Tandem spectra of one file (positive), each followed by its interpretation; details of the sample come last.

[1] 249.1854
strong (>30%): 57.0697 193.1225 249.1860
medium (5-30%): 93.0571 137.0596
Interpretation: [M+H]+ of C16H24O2, probably 3',5'-Bis(tert-butyl)-4'-hydroxyacetophenone, CC(=O)c1cc(C(C)(C)C)c(O)c(C(C)(C)C)c1. RT 10.0 min.
Possible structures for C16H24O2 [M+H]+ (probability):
- 3',5'-Bis(tert-butyl)-4'-hydroxyacetophenone, CC(=O)c1cc(C(C)(C)C)c(O)c(C(C)(C)C)c1, p=75%
- 1-(3,5-ditert-butyl-2-hydroxyphenyl)ethanone, CC(=O)c1cc(C(C)(C)C)cc(C(C)(C)C)c1O, p=3%
- 7-tert-butyl-2,2,8-trimethyl-3,4-dihydrochromen-6-ol, Cc1c2c(cc(O)c1C(C)(C)C)CCC(C)(C)O2, p=3%
- none of these, p=19%
Peak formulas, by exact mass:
- 249.1860 = C16H25O2+ precursor
- 193.1225 = C12H17O2+ (*c1cc(C(C)=O)cc(C(C)(C)C)c1O)
- 137.0596 = C8H9O2+ loss of C8H16
- 57.0697 = C4H9+ (*C(C)(C)C)

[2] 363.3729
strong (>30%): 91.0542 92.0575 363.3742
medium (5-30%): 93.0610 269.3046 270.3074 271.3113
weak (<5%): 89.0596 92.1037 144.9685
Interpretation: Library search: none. Formula: undetermined. Fragments with one fitting formula: 91.0542 C7H7+, 89.0596 C4H9O2+. Often a marker: 91.0542 (benzyl or tropylium); isomers are possible. RT 10.0 min.

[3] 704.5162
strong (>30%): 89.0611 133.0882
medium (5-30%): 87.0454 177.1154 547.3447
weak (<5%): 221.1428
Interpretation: Ion formula probably C34H74NO13+. A better scan would help confirm this. RT 10.1 min.

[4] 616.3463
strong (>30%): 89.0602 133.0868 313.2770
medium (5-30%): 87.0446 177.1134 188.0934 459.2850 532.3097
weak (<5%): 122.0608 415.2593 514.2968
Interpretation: C27H55NO12P+; most likely C27H54NO12P as [M+H]+. No structure assigned. RT 10.1 min.
Possible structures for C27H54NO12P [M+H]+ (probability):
- CCCCCCCCCCCCCCCC(=O)OCC(O)COP(=O)(O)OCCNCC1(O)OCC(O)C(O)C1O, p=12%
- none of these, p=88%
Peak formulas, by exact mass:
- 313.2770 = C22H35N+•
- 133.0868 = C6H13O3+
- 122.0608 = C7H8NO+
- 89.0602 = C4H9O2+
- 87.0446 = C4H7O2+

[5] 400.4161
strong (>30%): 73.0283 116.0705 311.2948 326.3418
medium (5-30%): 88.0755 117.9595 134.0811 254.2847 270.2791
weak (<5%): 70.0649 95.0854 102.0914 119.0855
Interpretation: Ion formula probably C25H54NO2+. RT 10.1 min.

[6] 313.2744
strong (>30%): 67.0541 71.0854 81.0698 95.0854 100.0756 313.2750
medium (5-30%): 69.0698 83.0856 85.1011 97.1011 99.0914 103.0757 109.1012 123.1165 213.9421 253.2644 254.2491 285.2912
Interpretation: Composition C19H37O3+; not identified further. RT 10.1 min.
Peak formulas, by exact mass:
- 313.2750 = C19H37O3+ precursor
- 123.1165 = C9H15+ loss of C10H22O3
- 109.1012 = C8H13+
- 103.0757 = C5H11O2+
- 97.1011 = C7H13+
- 95.0854 = C7H11+
- 85.1011 = C6H13+
- 83.0856 = C6H11+
- 81.0698 = C6H9+
- 71.0854 = C5H11+
- 69.0698 = C5H9+
- 67.0541 = C5H7+

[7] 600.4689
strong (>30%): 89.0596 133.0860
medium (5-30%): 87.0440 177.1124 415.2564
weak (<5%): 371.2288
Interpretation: [M+NH4]+ of C30H62O10; probably Polidocanol, CCCCCCCCCCCCOCCOCCOCCOCCOCCOCCOCCOCCOCCO or a near isomer. Likely class: Organooxygen compounds. RT 10.1 min.
Possible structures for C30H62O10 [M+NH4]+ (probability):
- Polidocanol, CCCCCCCCCCCCOCCOCCOCCOCCOCCOCCOCCOCCOCCO, p=86%
- none of these, p=14%
Peak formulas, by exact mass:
- 371.2288 = C16H35O9+
- 177.1124 = C8H17O4+
- 133.0860 = C6H13O3+
- 89.0596 = C4H9O2+
- 87.0440 = C4H7O2+

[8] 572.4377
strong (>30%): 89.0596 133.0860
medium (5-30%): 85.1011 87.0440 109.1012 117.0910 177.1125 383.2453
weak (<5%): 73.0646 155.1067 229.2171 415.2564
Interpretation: [M+NH4]+ of C28H58O10; a weak lead is CCCCCCCCCCOCCOCCOCCOCCOCCOCCOCCOCCOCCO or something close to it. Likely class: Organooxygen compounds. RT 10.2 min.
Possible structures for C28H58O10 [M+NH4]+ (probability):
- CCCCCCCCCCOCCOCCOCCOCCOCCOCCOCCOCCOCCO, p=51%
- CC(C)CCCCCCCOCCOCCOCCOCCOCCOCCOCCOCCOCCO, p=4%
- none of these, p=45%
Peak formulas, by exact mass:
- 229.2171 = C14H29O2+
- 177.1125 = C8H17O4+
- 155.1067 = C9H15O2+
- 133.0860 = C6H13O3+
- 117.0910 = C6H13O2+
- 109.1012 = C8H13+
- 89.0596 = C4H9O2+
- 87.0440 = C4H7O2+
- 85.1011 = C6H13+
- 73.0646 = C4H9O+

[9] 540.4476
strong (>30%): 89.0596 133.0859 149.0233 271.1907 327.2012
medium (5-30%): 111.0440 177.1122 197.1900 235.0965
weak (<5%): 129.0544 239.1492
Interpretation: [M+NH4]+ of C28H58O8; a weak lead is CCCCCCCCCCCCCCOCCOCCOCCOCCOCCOCCOCCO or something close to it. RT 10.2 min.
Possible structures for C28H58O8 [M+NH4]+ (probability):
- CCCCCCCCCCCCCCOCCOCCOCCOCCOCCOCCOCCO, p=57%
- none of these, p=43%
Peak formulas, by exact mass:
- 327.2012 = C14H31O8+
- 271.1907 = C15H27O4+
- 239.1492 = C10H23O6+
- 197.1900 = C13H25O+
- 129.0544 = C6H9O3+
- 111.0440 = C6H7O2+

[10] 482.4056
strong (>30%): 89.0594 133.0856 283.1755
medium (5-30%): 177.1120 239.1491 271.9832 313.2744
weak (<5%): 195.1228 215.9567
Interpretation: C25H56NO7+; most likely C25H52O7 as [M+NH4]+. No structure assigned. Likely class: Organooxygen compounds. RT 10.3 min.
Possible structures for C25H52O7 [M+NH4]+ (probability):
- CCCCCCCCCCCCCOCCOCCOCCOCCOCCOCCO, p=27%
- CCCCCCCCCCCC(C)OCCOCCOCCOCCOCCOCCO (in silico), p=8%
- none of these, p=65%
Peak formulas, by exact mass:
- 283.1755 = C12H27O7+ loss of C13H29N
- 239.1491 = C10H23O6+
- 195.1228 = C8H19O5+

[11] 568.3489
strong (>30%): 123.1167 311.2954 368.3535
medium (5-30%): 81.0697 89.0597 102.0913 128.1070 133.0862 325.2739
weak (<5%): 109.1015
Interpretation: Ion formula probably C30H50NO9+. This spectrum alone may not be enough to confirm it. RT 10.3 min.
Peak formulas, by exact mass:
- 368.3535 = C23H46NO2+ loss of C7H4O7
- 325.2739 = C20H37O3+
- 311.2954 = C20H39O2+
- 133.0862 = C6H13O3+
- 128.1070 = C7H14NO+
- 123.1167 = C9H15+
- 109.1015 = C8H13+
- 102.0913 = C5H12NO+
- 89.0597 = C4H9O2+
- 81.0697 = C6H9+

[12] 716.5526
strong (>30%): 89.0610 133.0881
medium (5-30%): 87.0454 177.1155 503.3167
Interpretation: Ion formula probably C36H78NO12+. A better scan would help confirm this. RT 10.3 min.

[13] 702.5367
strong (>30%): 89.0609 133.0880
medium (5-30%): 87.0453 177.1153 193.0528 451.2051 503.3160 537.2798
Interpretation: Ion formula probably C35H76NO12+. RT 10.3 min.

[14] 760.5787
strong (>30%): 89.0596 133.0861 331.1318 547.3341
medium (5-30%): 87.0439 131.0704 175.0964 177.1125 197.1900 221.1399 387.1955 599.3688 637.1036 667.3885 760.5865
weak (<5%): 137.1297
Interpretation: C38H82NO13+; most likely C38H78O13 as [M+NH4]+. No structure assigned. RT 10.4 min.
Possible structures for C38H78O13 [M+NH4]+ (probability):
- CCCCCCCCCCCCCCOCCOCCOCCOCCOCCOCCOCCOCCOCCOCCOCCOCCO, p=36%
- CCCCCCCCCCCCC(C)OCCOCCOCCOCCOCCOCCOCCOCCOCCOCCOCCOCCO (in silico), p=3%
- none of these, p=61%
Peak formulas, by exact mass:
- 760.5865 = C38H82NO13+ precursor
- 547.3341 = C24H51O13+
- 197.1900 = C13H25O+
- 177.1125 = C8H17O4+
- 175.0964 = C8H15O4+
- 133.0861 = C6H13O3+
- 131.0704 = C6H11O3+
- 89.0596 = C4H9O2+
- 87.0439 = C4H7O2+

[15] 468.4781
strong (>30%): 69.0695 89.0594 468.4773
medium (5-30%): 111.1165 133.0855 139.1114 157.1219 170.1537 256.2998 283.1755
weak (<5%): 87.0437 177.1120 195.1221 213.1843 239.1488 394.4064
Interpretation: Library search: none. Formula: undetermined. Fragments with one fitting formula: 170.1537 C10H20NO+, 157.1219 C9H17O2+, 139.1114 C9H15O+, 133.0855 C6H13O3+, 111.1165 C8H15+, 89.0594 C4H9O2+, 69.0695 C5H9+. Often a marker: 133.0855 (polyethylene glycol unit), 89.0594 (polyethylene glycol unit); isomers are possible. RT 10.4 min.

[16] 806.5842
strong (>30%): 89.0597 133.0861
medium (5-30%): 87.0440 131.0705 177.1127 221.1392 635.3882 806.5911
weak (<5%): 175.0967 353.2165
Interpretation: C39H84NO15+; most likely C39H80O15 as [M+NH4]+. No structure assigned. RT 10.4 min.
Possible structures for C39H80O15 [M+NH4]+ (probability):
- CCCCCCCCCCCOCCOCCOCCOCCOCCOCCOCCOCCOCCOCCOCCOCCOCCOCCO, p=30%
- none of these, p=70%
Peak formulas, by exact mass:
- 806.5911 = C39H84NO15+ precursor
- 353.2165 = C16H33O8+
- 221.1392 = C10H21O5+
- 177.1127 = C8H17O4+
- 175.0967 = C8H15O4+
- 133.0861 = C6H13O3+
- 131.0705 = C6H11O3+
- 89.0597 = C4H9O2+
- 87.0440 = C4H7O2+

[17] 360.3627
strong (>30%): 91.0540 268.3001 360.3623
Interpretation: [M]+ of C25H46N; probably Cetalkonium, CCCCCCCCCCCCCCCC[N+](C)(C)Cc1ccccc1 or a near isomer. RT 10.4 min.
Possible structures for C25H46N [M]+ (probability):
- Cetalkonium, CCCCCCCCCCCCCCCC[N+](C)(C)Cc1ccccc1, p=76%
- benzyl(trihexyl)azanium, CCCCCC[N+](CCCCCC)(CCCCCC)Cc1ccccc1, p=3%
- benzyl-dimethyl-(2-methylpentadecyl)azanium, CCCCCCCCCCCCCC(C)C[N+](C)(C)Cc1ccccc1, p=3%
- none of these, p=18%
Peak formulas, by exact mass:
- 360.3623 = C25H46N+ precursor
- 268.3001 = C18H38N+ loss of C7H8
- 91.0540 = C7H7+

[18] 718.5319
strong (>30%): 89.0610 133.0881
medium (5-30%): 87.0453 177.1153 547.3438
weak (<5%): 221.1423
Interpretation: Ion formula probably C35H76NO13+. RT 10.4 min.

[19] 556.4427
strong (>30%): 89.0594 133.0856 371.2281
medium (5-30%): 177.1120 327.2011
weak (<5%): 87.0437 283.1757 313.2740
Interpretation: [M+NH4]+ of C28H58O9; probably Octaethylene glycol monododecyl ether, CCCCCCCCCCCCOCCOCCOCCOCCOCCOCCOCCOCCO or a near isomer. Likely class: Organooxygen compounds. RT 10.5 min.
Possible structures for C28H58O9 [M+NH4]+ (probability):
- Octaethylene glycol monododecyl ether, CCCCCCCCCCCCOCCOCCOCCOCCOCCOCCOCCOCCO, p=71%
- none of these, p=29%
Peak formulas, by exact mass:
- 371.2281 = C16H35O9+ loss of C12H27N
- 327.2011 = C14H31O8+
- 283.1757 = C12H27O7+
- 177.1120 = C8H17O4+
- 133.0856 = C6H13O3+
- 89.0594 = C4H9O2+
- 87.0437 = C4H7O2+

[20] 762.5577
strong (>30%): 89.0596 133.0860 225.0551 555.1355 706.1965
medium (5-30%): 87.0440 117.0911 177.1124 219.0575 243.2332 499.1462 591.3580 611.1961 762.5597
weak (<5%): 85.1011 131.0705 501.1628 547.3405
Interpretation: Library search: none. Formula: undetermined. Fragments with one fitting formula: 133.0860 C6H13O3+, 117.0911 C6H13O2+, 89.0596 C4H9O2+, 87.0440 C4H7O2+. Often a marker: 133.0860 (polyethylene glycol unit), 89.0596 (polyethylene glycol unit); isomers are possible. RT 10.5 min.

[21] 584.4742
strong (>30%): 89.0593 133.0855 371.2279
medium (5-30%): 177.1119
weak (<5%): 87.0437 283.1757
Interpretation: [M+NH4]+ of C30H62O9; a weak lead is CCCCCCCCCCCCCCOCCOCCOCCOCCOCCOCCOCCOCCO or something close to it. RT 10.6 min.
Possible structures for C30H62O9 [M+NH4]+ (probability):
- CCCCCCCCCCCCCCOCCOCCOCCOCCOCCOCCOCCOCCO, p=60%
- none of these, p=40%
Peak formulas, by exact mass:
- 371.2279 = C16H35O9+
- 283.1757 = C12H27O7+
- 177.1119 = C8H17O4+
- 133.0855 = C6H13O3+
- 89.0593 = C4H9O2+
- 87.0437 = C4H7O2+

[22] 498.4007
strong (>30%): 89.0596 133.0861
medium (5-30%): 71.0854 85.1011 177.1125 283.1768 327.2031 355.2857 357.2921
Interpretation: [M+NH4]+ of C25H52O8; a weak lead is CCCCCCCCCCCOCCOCCOCCOCCOCCOCCOCCO or something close to it. RT 10.6 min.
Possible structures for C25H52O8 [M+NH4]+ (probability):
- CCCCCCCCCCCOCCOCCOCCOCCOCCOCCOCCO, p=53%
- none of these, p=47%
Peak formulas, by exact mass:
- 177.1125 = C8H17O4+
- 133.0861 = C6H13O3+
- 89.0596 = C4H9O2+
- 85.1011 = C6H13+
- 71.0854 = C5H11+

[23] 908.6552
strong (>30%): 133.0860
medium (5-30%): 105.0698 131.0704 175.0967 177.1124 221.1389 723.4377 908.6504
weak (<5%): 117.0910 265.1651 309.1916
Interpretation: Ion formula probably C44H94NO17+. RT 10.7 min.
Possible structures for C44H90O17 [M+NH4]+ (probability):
- CCCCCCCCCCCCOCCOCCOCCOCCOCCOCCOCCOCCOCCOCCOCCOCCOCCOCCOCCOCCO, p=49%
- none of these, p=51%
Peak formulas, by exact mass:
- 908.6504 = C44H94NO17+ precursor
- 723.4377 = C32H67O17+ loss of C12H27N
- 309.1916 = C14H29O7+
- 265.1651 = C12H25O6+
- 221.1389 = C10H21O5+
- 177.1124 = C8H17O4+
- 175.0967 = C8H15O4+
- 133.0860 = C6H13O3+
- 131.0704 = C6H11O3+
- 117.0910 = C6H13O2+
- 105.0698 = C8H9+

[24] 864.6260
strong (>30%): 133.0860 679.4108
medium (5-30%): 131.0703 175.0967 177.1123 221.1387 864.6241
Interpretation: C42H90NO16+; most likely C42H86O16 as [M+NH4]+. No structure assigned. RT 10.7 min.
Possible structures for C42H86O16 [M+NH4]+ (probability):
- CCCCCCCCCCCCOCCOCCOCCOCCOCCOCCOCCOCCOCCOCCOCCOCCOCCOCCOCCO, p=50%
- none of these, p=50%
Peak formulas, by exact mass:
- 864.6241 = C42H90NO16+ precursor
- 679.4108 = C30H63O16+ loss of C12H27N
- 221.1387 = C10H21O5+
- 177.1123 = C8H17O4+
- 175.0967 = C8H15O4+
- 133.0860 = C6H13O3+
- 131.0703 = C6H11O3+

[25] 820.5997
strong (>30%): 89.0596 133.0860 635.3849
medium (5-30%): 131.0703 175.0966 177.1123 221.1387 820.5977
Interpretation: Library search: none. Formula: undetermined. Fragments with one fitting formula: 133.0860 C6H13O3+, 131.0703 C6H11O3+, 89.0596 C4H9O2+. Often a marker: 133.0860 (polyethylene glycol unit), 89.0596 (polyethylene glycol unit); isomers are possible. RT 10.7 min.

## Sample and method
Organism: Escherichia coli
MS platform: Orbitrap ID-X
Study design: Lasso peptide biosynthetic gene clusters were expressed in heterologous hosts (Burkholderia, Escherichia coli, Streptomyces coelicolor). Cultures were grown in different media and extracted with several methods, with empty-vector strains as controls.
Sample: extract: butanol; genotype: empty vector control; method: Orbitrap ID-X LC-MS/MS
Project: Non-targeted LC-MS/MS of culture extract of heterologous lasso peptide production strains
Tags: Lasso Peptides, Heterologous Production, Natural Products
